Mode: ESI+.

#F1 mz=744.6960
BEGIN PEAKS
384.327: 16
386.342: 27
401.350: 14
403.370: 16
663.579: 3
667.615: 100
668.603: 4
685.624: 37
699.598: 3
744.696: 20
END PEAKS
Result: Candidate ion formulas, none certain: C47H90N3O3+ (81% of fragment height). Precursor loses C3H9N to 685.624. Elutes at 12.0 min.

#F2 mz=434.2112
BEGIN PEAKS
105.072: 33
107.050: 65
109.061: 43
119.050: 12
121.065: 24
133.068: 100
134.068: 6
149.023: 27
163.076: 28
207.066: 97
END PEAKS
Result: Candidate ion formulas, none certain: C22H32N3O4S+ (88% of fragment height). Small ions: 121.065 C8H9O+, 107.050 C7H7O+. Elutes at 12.7 min.

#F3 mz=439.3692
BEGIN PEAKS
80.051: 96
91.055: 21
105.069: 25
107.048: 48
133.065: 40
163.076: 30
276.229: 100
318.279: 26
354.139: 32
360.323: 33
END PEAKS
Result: Small ions: 105.069 C8H9+, 91.055 C7H7+. Commonly read as 91.055 (benzyl or tropylium), though other structures fit. Elutes at 12.8 min.

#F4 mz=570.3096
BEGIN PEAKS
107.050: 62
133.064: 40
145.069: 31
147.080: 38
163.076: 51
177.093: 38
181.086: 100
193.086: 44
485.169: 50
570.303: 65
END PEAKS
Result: Small ions: 107.050 C7H7O+. Elutes at 12.9 min.

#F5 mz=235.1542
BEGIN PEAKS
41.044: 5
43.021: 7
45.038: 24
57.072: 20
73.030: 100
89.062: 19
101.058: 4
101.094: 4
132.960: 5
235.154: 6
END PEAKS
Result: Best ion formula, uncertain: C11H23O5+. This spectrum alone may not be enough to confirm it. Some main peaks are unassigned, so the spectrum may be mixed. Elutes at 12.9 min.

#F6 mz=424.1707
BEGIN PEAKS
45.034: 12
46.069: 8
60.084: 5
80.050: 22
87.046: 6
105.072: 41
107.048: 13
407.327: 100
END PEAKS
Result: Small ions: 80.050 C5H6N+, 45.034 C2H5O+. Elutes at 12.9 min.

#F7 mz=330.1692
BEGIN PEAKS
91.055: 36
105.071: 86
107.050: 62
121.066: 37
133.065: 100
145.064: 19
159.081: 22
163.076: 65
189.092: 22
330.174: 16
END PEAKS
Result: Tentatively c1cc(OCC2CO2)ccc1Cc1ccc(OCC2CO2)cc1 or a related isomer (C19H20O4, [M+NH4]+). (p = 0.56). Elutes at 13.2 min.
Possible structures for C19H20O4 [M+NH4]+ (probability): c1cc(OCC2CO2)ccc1Cc1ccc(OCC2CO2)cc1 (0.30); c1ccc(OCC2CO2)c(Cc2ccccc2OCC2CO2)c1 (0.12); c1ccc(OCC2CO2)c(Cc2ccc(OCC3CO3)cc2)c1 (0.07); none of these (0.51)
Peaks: 189.092 C12H13O2+; 163.076 C10H11O2+; 159.081 C11H11O+; 145.064 C10H9O+; 133.065 C9H9O+; 107.050 C7H7O+; 91.055 C7H7+

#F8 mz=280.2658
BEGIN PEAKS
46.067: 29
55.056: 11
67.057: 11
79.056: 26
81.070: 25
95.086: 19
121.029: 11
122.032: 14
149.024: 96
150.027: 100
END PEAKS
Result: Small ions: 95.086 C7H11+. Elutes at 13.5 min.

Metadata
Source given for the study: unidentified soil organisms
Instrument: TripleTOF 5600
Study design: Untargeted metabolomics of soil samples was used to study how soil metabolites change under different nitrogen deposition conditions.
Material: soil
Method: positive mode, TripleTOF 5600
Data set: Nitrogen deposition soil samples
